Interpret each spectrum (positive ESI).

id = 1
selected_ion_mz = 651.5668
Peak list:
70.0650 , 27 (C4H8N+)
95.0849 , 4 (C7H11+)
115.0866 , 100 (C5H11N2O+)
651.5657 , 81 (C39H75N2O5+ (precursor))
END
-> Tentatively CCCCCCCCC=CCCCCCCCCCCCC(=O)OC(CCCCC)CCCCCC(=O)NC(CCCN)C(=O)O or a related isomer (C39H74N2O5, [M+H]+). Likely class: Carboxylic acids and derivatives. RT = 17.2 min

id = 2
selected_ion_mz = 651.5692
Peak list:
70.0649 , 25 (C4H8N+)
115.0865 , 100 (C5H11N2O+)
133.0970 , 6 (C5H13N2O2+)
159.0757 , 3
651.5653 , 75 (C39H75N2O5+ (precursor))
END
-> Tentatively CCCCCCCCC=CCCCCCCCCCCCC(=O)OC(CCCCC)CCCCCC(=O)NC(CCCN)C(=O)O or a related isomer (C39H74N2O5, [M+H]+). Likely class: Carboxylic acids and derivatives. RT = 16.9 min

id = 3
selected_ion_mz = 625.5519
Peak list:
70.0648 , 32 (C4H8N+)
115.0866 , 100 (C5H11N2O+)
133.0964 , 7 (C5H13N2O2+)
237.2210 , 5 (C16H29O+)
352.2860 , 10
623.0302 , 16
625.5496 , 82 (C37H73N2O5+ (precursor))
END
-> Likely formula C37H72N2O5 ([M+H]+, ion C37H73N2O5+). Likely class: Carboxylic acids and derivatives. RT = 16.8 min.
Ranked candidates for C37H72N2O5 [M+H]+: CCCCCCCCCCCCCCCC(=O)OC(CCCCCCCCCCCCC)CC(=O)NC(CCCN)C(=O)O 20%; CCCCCCCCCCCCCCCC(=O)OC(CCCCCCCC)CCCCCCC(=O)NC(CCCN)C(=O)O 5%; not listed 75%

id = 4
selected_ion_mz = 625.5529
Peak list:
70.0647 , 32 (C4H8N+)
115.0866 , 100 (C5H11N2O+)
237.2216 , 4
352.2858 , 9
623.0320 , 24
625.5513 , 81 (C37H73N2O5+ (precursor))
END
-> Tentatively 5-amino-2-(9-dodecanoyloxyicosanoylamino)pentanoic acid, CCCCCCCCCCCC(=O)OC(CCCCCCCCCCC)CCCCCCCC(=O)NC(CCCN)C(=O)O or a related isomer (C37H72N2O5, [M+H]+). Likely class: Carboxylic acids and derivatives. RT = 17.1 min.
Ranked candidates for C37H72N2O5 [M+H]+: 5-amino-2-(9-decanoyloxydocosanoylamino)pentanoic acid, CCCCCCCCCCCCCC(CCCCCCCC(=O)NC(CCCN)C(=O)O)OC(=O)CCCCCCCCC 22%; 5-amino-2-(9-undecanoyloxyhenicosanoylamino)pentanoic acid, CCCCCCCCCCCCC(CCCCCCCC(=O)NC(CCCN)C(=O)O)OC(=O)CCCCCCCCCC 9%; 5-amino-2-(9-dodecanoyloxyicosanoylamino)pentanoic acid, CCCCCCCCCCCC(=O)OC(CCCCCCCCCCC)CCCCCCCC(=O)NC(CCCN)C(=O)O 9%; CCCCCCCCCCCCCC(=O)OC(CCCCCCCCC)CCCCCCCC(=O)NC(CCCN)C(=O)O 7%; 5-amino-2-(9-tridecanoyloxynonadecanoylamino)pentanoic acid, CCCCCCCCCCCCC(=O)OC(CCCCCCCCCC)CCCCCCCC(=O)NC(CCCN)C(=O)O 7%; not listed 46%

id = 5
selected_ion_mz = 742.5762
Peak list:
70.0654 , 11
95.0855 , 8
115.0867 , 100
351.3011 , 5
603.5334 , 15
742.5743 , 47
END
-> By mass alone: 115.0867 C5H11N2O+, 95.0855 C7H11+, 70.0654 C4H8N+. RT = 18.0 min

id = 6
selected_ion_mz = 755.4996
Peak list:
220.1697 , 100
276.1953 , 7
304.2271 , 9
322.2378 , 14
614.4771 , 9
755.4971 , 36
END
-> Tentative formulas, best first: C47H67N2O6+ (score 0.16, explains 100%). RT = 17.3 min

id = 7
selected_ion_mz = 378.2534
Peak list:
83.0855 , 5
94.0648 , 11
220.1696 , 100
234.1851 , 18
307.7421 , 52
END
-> By mass alone: 94.0648 C6H8N+, 83.0855 C6H11+. RT = 17.3 min

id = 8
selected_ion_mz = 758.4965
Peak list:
81.0699 , 3
99.0804 , 3
115.0867 , 12
165.1275 , 7 (C11H17O+)
195.0025 , 3
261.2209 , 5 (C18H29O+)
289.2159 , 15 (C19H29O2+)
307.2272 , 16 (C19H31O3+)
348.2537 , 100 (C21H34NO3+)
599.4647 , 5
617.4771 , 5 (C38H65O6+)
740.4860 , 13 (C40H71NO9P+)
758.4961 , 15 (C40H73NO10P+ (precursor))
END
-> Tentatively CCC=CCC=CCC=CCCCCCCCC(=O)NC(COP(=O)(O)OCC(O)COC(=O)CCCCCCCCCCCCCCC)C(=O)O or a related isomer (C40H72NO10P, [M+H]+). Likely class: Glycerophospholipids. RT = 16.8 min.
Ranked candidates for C40H72NO10P [M+H]+: CCC=CCC=CCC=CCCCCCCCC(=O)NC(COP(=O)(O)OCC(O)COC(=O)CCCCCCCCCCCCCCC)C(=O)O 51%; not listed 49%

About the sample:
Species: Vibrio
Mass spectrometer: impact II
Run details: medium: agar; strain: Ofav2-20; extract: Lyophilized
Dataset: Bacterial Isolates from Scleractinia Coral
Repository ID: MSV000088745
